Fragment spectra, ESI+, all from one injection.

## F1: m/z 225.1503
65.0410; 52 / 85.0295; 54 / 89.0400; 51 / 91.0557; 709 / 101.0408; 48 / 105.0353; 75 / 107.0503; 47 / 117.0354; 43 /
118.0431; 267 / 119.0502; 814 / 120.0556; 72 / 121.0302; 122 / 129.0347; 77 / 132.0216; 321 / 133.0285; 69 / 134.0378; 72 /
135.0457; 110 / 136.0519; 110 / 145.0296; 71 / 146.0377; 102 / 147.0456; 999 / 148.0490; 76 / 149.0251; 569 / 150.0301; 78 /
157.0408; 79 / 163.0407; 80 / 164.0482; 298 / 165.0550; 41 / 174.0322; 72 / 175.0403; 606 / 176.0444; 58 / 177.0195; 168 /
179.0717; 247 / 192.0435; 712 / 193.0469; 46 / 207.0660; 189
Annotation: Tentative composition C13H21O3+. Another ion of the same compound would help confirm this. Some main peaks are unassigned, so the spectrum may be mixed. RT 3.3 min.

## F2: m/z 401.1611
91.0559; 150 C7H7+ / 135.0441; 113 C8H7O2+ / 143.1192; 122 / 147.0462; 175 C9H7O2+ / 159.0823; 196 C11H11O+ / 167.0711; 483 C9H11O3+ / 175.0420; 484 C10H7O3+ / 187.0764; 145 C12H11O2+ /
193.0871; 151 C11H13O3+ / 201.0907; 128 / 207.0669; 999 C11H11O4+ / 217.0864; 289 C13H13O3+ / 219.0823; 141 C16H11O+ / 219.1007; 111 / 225.0796; 126 C11H13O5+ / 247.0795; 113 /
248.0879; 135 / 279.1003; 191 / 290.0957; 114 / 291.1040; 236 C19H15O3+ / 292.0710; 116 / 293.0837; 173 / 307.0987; 206 C19H15O4+ (C3H10O3 lost) / 308.1077; 162 /
311.1340; 156 / 315.0879; 448 C17H15O6+ (C5H10O lost) / 316.0929; 124 / 323.1299; 171 C20H19O4+ (C2H6O3 lost) / 330.1125; 256 / 337.1107; 202 C20H17O5+ (C2H8O2 lost) / 343.1156; 204 / 351.1219; 165 /
353.1038; 218 C20H17O6+ (C2H8O lost) / 368.1276; 259 / 383.1477; 245 / 384.1527; 110
Annotation: Likely formula C22H24O7 ([M+H]+, ion C22H25O7+). (p = 0.72). RT 3.3 min.

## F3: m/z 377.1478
85.0283; 88 C4H5O2+ / 86.0978; 110 C5H12N+ / 110.0622; 97 C6H8NO+ / 120.0819; 113 C8H10N+ / 121.0660; 76 C8H9O+ / 123.0449; 101 C7H7O2+ / 125.0575; 68 C2H9N2O4+ / 130.0511; 394 C5H8NO3+ /
131.0513; 69 C9H7O+ / 133.1028; 76 C10H13+ / 137.0598; 112 / 147.0452; 117 C9H7O2+ / 147.0766; 105 C5H11N2O3+ / 148.0634; 95 / 149.0618; 74 C9H9O2+ / 153.0575; 90 C8H9O3+ /
158.1068; 71 / 167.0723; 106 C9H11O3+ / 172.0887; 133 C10H10N3+ / 175.1134; 110 C12H15O+ / 179.0722; 404 C10H11O3+ / 180.0793; 72 C8H10N3O2+ / 181.0510; 774 C9H9O4+ / 181.0877; 77 C10H13O3+ /
182.0571; 77 / 191.0694; 74 C6H11N2O5+ / 193.1232; 102 / 198.0665; 77 C11H8N3O+ / 207.0651; 356 C6H11N2O6+ / 208.0759; 77 / 211.1313; 116 / 219.0201; 71 /
243.0890; 999 / 244.0923; 83 / 301.1120; 128 / 377.1456; 147 C17H21N4O6+ precursor
Annotation: Tentatively Riboflavin, Cc1cc2nc3c(=O)[nH]c(=O)nc-3n(CC(O)C(O)C(O)CO)c2cc1C (C17H20N4O6, [M+H]+). Likely class: Pteridines and derivatives. (p = 0.58). RT 3.3 min.
Chance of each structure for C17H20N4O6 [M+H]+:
  Riboflavin, Cc1cc2nc3c(=O)[nH]c(=O)nc-3n(CC(O)C(O)C(O)CO)c2cc1C (58%)
  Cc1ccc2c(nc3c(=O)[nH]c(=O)nc-3n2CC(O)C(O)C(O)CO)c1C (12%)
  other (30%)

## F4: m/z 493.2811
98.0979; 43 C6H12N+ / 100.0779; 40 C5H10NO+ / 112.1139; 45 C7H14N+ / 119.0505; 86 C8H7O+ / 120.0583; 68 / 129.1399; 53 C7H17N2+ / 135.0451; 39 C8H7O2+ / 145.0321; 32 /
155.1198; 260 C8H15N2O+ / 156.1237; 23 / 169.1351; 31 C9H17N2O+ / 171.1519; 22 / 177.0554; 31 C10H9O3+ / 187.1455; 26 / 191.1456; 28 / 205.0487; 26 /
212.1762; 43 C11H22N3O+ / 214.1935; 86 C11H24N3O+ / 229.2041; 211 C11H25N4O+ / 230.2095; 25 / 251.0724; 213 C16H11O3+ / 252.0720; 26 / 253.0879; 34 C16H13O3+ / 265.0884; 738 C17H13O3+ /
266.0918; 129 / 269.0828; 36 / 322.1459; 83 C20H20NO3+ / 362.1851; 38 / 363.1865; 24 / 419.1957; 59 / 450.2394; 55 C26H32N3O4+ (C2H5N lost) / 451.2450; 25 /
464.2562; 141 C27H34N3O4+ (CH3N lost) / 476.2524; 62 / 491.2113; 29 / 493.2825; 999 C28H37N4O4+ precursor
Annotation: [M+H]+ of C28H36N4O4; a weak lead is O=C1C2c3cc(ccc3OC2c2ccc(O)cc2)C2CC(O)=NCCCN1CCCCNCCCN2 or something close to it. (p = 0.51). RT 3.5 min.
Chance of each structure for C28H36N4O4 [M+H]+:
  O=C1C2c3cc(ccc3OC2c2ccc(O)cc2)C2CC(O)=NCCCN1CCCCNCCCN2 (35%)
  O=C1CC2NCCCNCCCCN(CCCN1)C(=O)C=Cc1ccc(O)c(c1)Oc1ccc2cc1 (12%)
  O=C1CC2NCCCNCCCCN(CCCN1)C(=O)C1c3c(cccc32)OC1c1ccc(O)cc1 (11%)
  O=C1CC2NCCCCNCCCN(CCCN1)C(=O)C1c3cc2ccc3OC1c1ccc(O)cc1 (6%)
  other (36%)

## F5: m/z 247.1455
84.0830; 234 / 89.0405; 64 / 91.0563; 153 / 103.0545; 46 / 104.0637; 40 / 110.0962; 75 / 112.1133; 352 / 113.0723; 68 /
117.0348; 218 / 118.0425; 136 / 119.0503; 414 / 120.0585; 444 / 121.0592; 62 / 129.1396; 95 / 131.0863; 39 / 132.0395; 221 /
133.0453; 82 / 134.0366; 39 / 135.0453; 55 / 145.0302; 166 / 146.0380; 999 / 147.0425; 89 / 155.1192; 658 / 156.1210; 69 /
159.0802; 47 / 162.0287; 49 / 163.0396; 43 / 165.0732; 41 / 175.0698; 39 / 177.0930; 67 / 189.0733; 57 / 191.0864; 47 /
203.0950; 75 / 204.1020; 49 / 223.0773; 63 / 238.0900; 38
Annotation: Formula candidates: C14H19N2O2+ (score 0.74, explains 85%). Under C14H19N2O2+: assigned ions: 177.0930 C11H13O2+, 155.1192 C8H15N2O+, 145.0302 C9H5O2+, 135.0453 C8H7O2+, 119.0503 C8H7O+, 117.0348 C8H5O+, 113.0723 C5H9N2O+, 112.1133 C7H14N+, 110.0962 C7H12N+, 103.0545 C8H7+, 91.0563 C7H7+, 89.0405 C7H5+, 84.0830 C5H10N+. RT 3.5 min.

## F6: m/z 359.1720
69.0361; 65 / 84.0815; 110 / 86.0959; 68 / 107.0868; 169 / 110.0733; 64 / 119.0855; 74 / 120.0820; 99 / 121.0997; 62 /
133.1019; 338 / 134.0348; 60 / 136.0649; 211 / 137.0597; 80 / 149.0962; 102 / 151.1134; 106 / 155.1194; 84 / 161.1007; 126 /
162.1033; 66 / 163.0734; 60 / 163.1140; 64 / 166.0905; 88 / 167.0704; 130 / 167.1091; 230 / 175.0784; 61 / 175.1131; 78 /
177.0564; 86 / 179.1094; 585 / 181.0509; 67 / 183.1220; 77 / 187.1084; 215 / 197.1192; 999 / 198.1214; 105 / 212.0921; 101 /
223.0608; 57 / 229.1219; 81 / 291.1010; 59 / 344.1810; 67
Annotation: Precursor loses C6H10O5 to 197.1192, C6H12O6 to 179.1094. By mass alone: 120.0820 C8H10N+, 107.0868 C8H11+, 86.0959 C5H12N+, 84.0815 C5H10N+. RT 3.5 min.

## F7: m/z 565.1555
295.0620; 279 C17H11O5+ / 307.0623; 252 C18H11O5+ / 325.0720; 596 C18H13O6+ / 326.0757; 115 / 337.0722; 438 C19H13O6+ / 349.0726; 393 / 355.0831; 220 C19H15O7+ / 361.0726; 173 /
363.0885; 118 / 379.0831; 999 / 380.0862; 235 / 391.0829; 627 / 392.0872; 156 / 397.0935; 355 C21H17O8+ / 403.0826; 229 C23H15O7+ / 409.0931; 862 /
410.0973; 218 / 421.0936; 202 C23H17O8+ / 427.1031; 635 C22H19O9+ / 428.1063; 134 / 433.0938; 290 C24H17O8+ / 439.1035; 183 C23H19O9+ / 445.1054; 204 C18H21O13+ / 451.1037; 212 C24H19O9+ /
457.1080; 194 / 463.1033; 146 C25H19O9+ / 469.1140; 211 C24H21O10+ (C2H8O4 lost) / 475.1032; 186 C26H19O9+ (H10O5 lost) / 481.1137; 259 C25H21O10+ (CH8O4 lost) / 493.1143; 261 C26H21O10+ (H8O4 lost) / 499.1243; 161 C25H23O11+ (CH6O3 lost) / 511.1250; 392 C26H23O11+ (3 H2O lost) /
512.1289; 122 / 529.1351; 297 C26H25O12+ (2 H2O lost) / 530.1387; 101 / 547.1440; 119
Annotation: Composition C26H29O14+; not identified further. A better scan would help confirm this. (p = 0.98). RT 3.5 min.

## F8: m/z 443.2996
81.0355; 51 C5H5O+ / 85.0295; 57 C4H5O2+ / 86.0974; 201 C5H12N+ / 97.0288; 67 C5H5O2+ / 109.0289; 42 C6H5O2+ / 110.0722; 53 C5H8N3+ / 115.0876; 48 C5H11N2O+ / 116.0715; 68 C5H10NO2+ /
127.0423; 58 / 128.1089; 245 C7H14NO+ / 136.0765; 135 C8H10NO+ / 145.0308; 86 C9H5O2+ / 149.0595; 41 / 150.0580; 176 / 151.0560; 46 C12H7+ / 156.1122; 182 /
157.1084; 69 / 158.0935; 129 C6H12N3O2+ / 159.0314; 52 / 159.0954; 59 / 175.1219; 482 / 176.1238; 50 / 177.0548; 224 C6H5N6O+ / 178.0528; 818 C9H8NO3+ /
179.0543; 103 / 195.0672; 43 / 196.0658; 67 / 206.0838; 51 C11H12NO3+ / 271.1742; 229 / 288.2063; 94 C12H26N5O3+ / 289.2050; 44 C15H29O5+ / 321.0959; 67 /
337.0713; 70 / 379.2115; 46 / 383.2064; 42 / 443.2984; 999 C20H39N6O5+ precursor
Annotation: Tentative composition C20H39N6O5+. (p = 0.70). RT 3.6 min.
Chance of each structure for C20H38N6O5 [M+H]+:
  Leupeptin acid, CC(=O)NC(CC(C)C)C(=O)NC(CC(C)C)C(=O)NC(CCCN=C(N)N)C(=O)O (23%)
  CCC(C)C(NC(C)=O)C(=O)NC(CC(C)C)C(=O)NC(CCCN=C(N)N)C(=O)O (in silico) (4%)
  CCC(C)C(NC(=O)C(CC(C)C)NC(C)=O)C(=O)NC(CCCN=C(N)N)C(=O)O (in silico) (3%)
  other (70%)

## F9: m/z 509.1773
137.0611; 32 / 273.0851; 34 / 283.1101; 49 C16H15N2O3+ / 293.0904; 36 / 301.1197; 37 / 311.1050; 259 C17H15N2O4+ / 312.1099; 49 / 313.1155; 30 /
329.1155; 679 C17H17N2O5+ / 330.1187; 154 / 347.1258; 999 C17H19N2O6+ / 348.1293; 225
Annotation: Likely formula C23H28N2O11 ([M+H]+, ion C23H29N2O11+). (p = 0.72). RT 3.6 min.

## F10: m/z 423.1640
203.0540; 999 C6H12NaO6+ / 204.0571; 82 / 243.1003; 58 C13H16NaO3+ / 423.1633; 714 C19H28NaO9+ precursor
Annotation: Likely formula C19H28O9 ([M+Na]+, ion C19H28NaO9+). (p = 0.83). RT 3.6 min.

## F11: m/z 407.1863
81.0351; 71 C5H5O+ / 83.0521; 39 / 83.0869; 83 C6H11+ / 95.0506; 94 C6H7O+ / 95.0873; 51 C7H11+ / 107.0871; 43 C8H11+ / 111.0820; 36 / 116.0158; 86 /
119.0873; 57 C9H11+ / 120.0832; 45 C8H10N+ / 125.0976; 80 C8H13O+ / 127.0396; 43 C6H7O3+ / 129.0702; 36 / 131.0464; 42 C4H7N2O3+ / 133.1040; 67 C10H13+ / 135.1175; 37 /
136.0632; 44 C4H10NO4+ / 144.0153; 52 CH6NO7+ / 147.1189; 146 C11H15+ / 157.1014; 75 C12H13+ / 162.0230; 256 C5H8NO3S+ / 171.1017; 90 / 175.1122; 161 C12H15O+ / 177.0345; 51 /
177.0569; 65 C10H9O3+ / 179.0491; 268 C5H11N2O3S+ / 179.0898; 39 / 181.0473; 46 C4H9N2O6+ / 181.0876; 50 C10H13O3+ / 193.1234; 801 C12H17O2+ / 194.1307; 59 / 209.1143; 51 /
211.1340; 999 C12H19O3+ / 212.1367; 171 / 225.0948; 120 / 229.1242; 39
Annotation: Tentative composition C17H31N2O7S+. (p = 0.56). RT 3.7 min.

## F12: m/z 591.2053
127.0386; 46 C4H8NaO3+ / 137.0601; 45 / 147.1178; 41 C11H15+ / 175.0397; 36 / 177.0562; 84 C10H9O3+ / 201.0392; 97 C6H10NaO6+ / 203.0545; 129 C6H12NaO6+ / 207.0676; 138 C11H11O4+ /
232.0741; 147 / 233.0787; 38 / 287.0567; 141 / 299.0548; 137 / 313.0725; 332 / 325.0727; 65 / 337.0699; 71 C17H14NaO6+ / 339.0499; 35 /
341.0665; 38 / 351.0874; 63 C18H16NaO6+ / 353.0679; 279 C17H14NaO7+ / 355.1732; 38 / 371.0788; 42 C17H16NaO8+ / 379.0826; 999 / 380.0889; 107 / 381.1328; 56 C20H22NaO6+ /
391.0808; 75 / 397.0927; 460 C19H18NaO8+ / 398.0977; 36 / 409.0938; 83 / 413.0919; 80 C19H18NaO9+ / 415.1027; 215 C19H20NaO9+ / 437.0886; 37 / 439.1072; 78 /
475.1114; 36 / 481.1140; 63 / 541.1323; 38 / 591.2029; 409
Annotation: Tentative composition C27H36NaO13+. This spectrum alone may not be enough to confirm it. (p = 0.62). RT 3.7 min.
Chance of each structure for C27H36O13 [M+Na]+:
  Guaiacylglycerol beta-sinapyl ether 7-O-glucoside, COc1cc(C(OC2OC(CO)C(O)C(O)C2O)C(CO)Oc2c(OC)cc(C=CCO)cc2OC)ccc1O (34%)
  COc1cc(C=CCO)ccc1OC(CO)C(OC1OC(CO)C(O)C(O)C1O)c1cc(OC)c(O)c(OC)c1 (4%)
  other (62%)

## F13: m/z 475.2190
85.0300; 53 C4H5O2+ / 93.0342; 52 C6H5O+ / 93.0712; 53 C7H9+ / 106.0423; 191 / 107.0876; 54 C8H11+ / 109.0657; 71 C7H9O+ / 119.0871; 46 C9H11+ / 121.0660; 314 C8H9O+ /
121.1034; 79 C9H13+ / 123.0839; 50 / 125.0617; 88 C7H9O2+ / 127.0398; 74 C6H7O3+ / 133.1014; 153 C10H13+ / 135.0842; 64 / 147.1187; 122 C11H15+ / 149.0610; 959 C9H9O2+ /
149.0979; 152 C10H13O+ / 151.0781; 61 C9H11O2+ / 151.1126; 50 C10H15O+ / 153.0920; 347 C9H13O2+ / 163.0393; 50 C9H7O3+ / 163.0745; 48 / 163.1493; 89 C12H19+ / 167.0718; 106 C9H11O3+ /
173.1347; 126 C13H17+ / 177.0563; 840 C10H9O3+ / 181.0872; 568 C10H13O3+ / 182.0961; 49 / 191.0717; 91 C11H11O3+ / 191.1434; 224 C13H19O+ / 192.1472; 48 / 209.0824; 999 C11H13O4+ /
209.1558; 200 C13H21O2+ / 210.0911; 49 / 210.1567; 55 / 227.1652; 89 C13H23O3+
Annotation: Tentative composition C22H35O11+. This spectrum alone may not be enough to confirm it. (p = 0.73). RT 3.8 min.

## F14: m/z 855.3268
166.0870; 49 C9H12NO2+ / 204.0682; 122 C11H10NO3+ / 207.0653; 44 / 259.1061; 43 / 301.1201; 289 / 302.1235; 39 / 319.1313; 999 C16H19N2O5+ / 320.1344; 179 /
321.1344; 40 / 325.1204; 36 / 329.0682; 71 / 330.0690; 42 / 331.0833; 285 / 332.0850; 124 / 333.0879; 31 / 337.1412; 443 /
338.1443; 88 / 357.1465; 123 / 358.1460; 51 / 506.1976; 35 / 527.1583; 117 / 528.1600; 217 / 529.1659; 66 / 538.2202; 48
Annotation: Likely formula C41H50N4O16 ([M+H]+, ion C41H51N4O16+). A better scan would help confirm this. (p = 0.71). RT 3.8 min.

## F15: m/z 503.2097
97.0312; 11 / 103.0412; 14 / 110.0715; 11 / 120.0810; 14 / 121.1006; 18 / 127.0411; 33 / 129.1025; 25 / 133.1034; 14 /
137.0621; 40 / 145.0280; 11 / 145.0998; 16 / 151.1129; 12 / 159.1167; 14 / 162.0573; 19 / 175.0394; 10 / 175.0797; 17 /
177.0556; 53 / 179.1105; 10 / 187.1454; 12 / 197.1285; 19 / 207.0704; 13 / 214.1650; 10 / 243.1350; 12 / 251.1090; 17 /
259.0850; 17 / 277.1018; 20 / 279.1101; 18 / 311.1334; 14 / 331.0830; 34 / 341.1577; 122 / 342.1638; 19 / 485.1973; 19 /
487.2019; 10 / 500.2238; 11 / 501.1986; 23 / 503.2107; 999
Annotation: Precursor loses C6H10O5 to 341.1577. By mass alone: 133.1034 C10H13+. RT 3.8 min.

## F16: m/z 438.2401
81.0344; 35 / 93.0718; 35 / 112.1133; 42 C7H14N+ / 119.0522; 55 / 120.0818; 82 C8H10N+ / 133.1004; 60 / 136.0632; 776 C4H10NO4+ / 147.0454; 999 C9H7O2+ /
147.1175; 33 / 148.0490; 88 / 155.1199; 43 C8H15N2O+ / 157.1012; 38 / 163.0802; 32 / 167.0705; 33 / 167.1073; 37 / 175.1118; 52 /
177.0583; 58 / 191.0710; 34 / 193.1243; 164 C12H17O2+ / 201.0521; 38 / 203.1202; 92 C12H15N2O+ / 204.1030; 845 C12H14NO2+ / 205.1068; 144 / 221.1299; 119 C12H17N2O2+ /
233.0864; 53 / 250.0619; 36 / 265.0891; 37 / 274.1914; 77 / 275.1766; 218 C16H23N2O2+ / 292.2036; 409 C16H26N3O2+ / 293.2063; 98 / 323.0942; 45 /
348.1411; 34 / 420.2307; 49 C25H30N3O3+ (H2O lost) / 421.2199; 53 C25H29N2O4+ (NH3 lost) / 438.2368; 133
Annotation: Tentatively Dicoumaroyl Spermidine, O=C(C=Cc1ccc(O)cc1)NCCCCNCCCNC(=O)C=Cc1ccc(O)cc1 (C25H31N3O4, [M+H]+). Likely class: Benzene and substituted derivatives. (p = 0.69). RT 3.9 min.
Chance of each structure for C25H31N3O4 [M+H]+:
  Dicoumaroyl Spermidine, O=C(C=Cc1ccc(O)cc1)NCCCCNCCCNC(=O)C=Cc1ccc(O)cc1 (69%)
  O=C1CC(c2ccc(O)cc2)NCCCN(C(=O)C=Cc2ccc(O)cc2)CCCCN1 (7%)
  other (24%)

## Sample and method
Organism or sample type: Zea mays
Instrument: maXis
Preparation in this study: Foodomics extraction protocol for silage samples; LC-MS on a maXis QTOF instrument.
Sample: treatment: before ensiling; material: corn silage
Title: Corn silage samples 2017-2018
Repository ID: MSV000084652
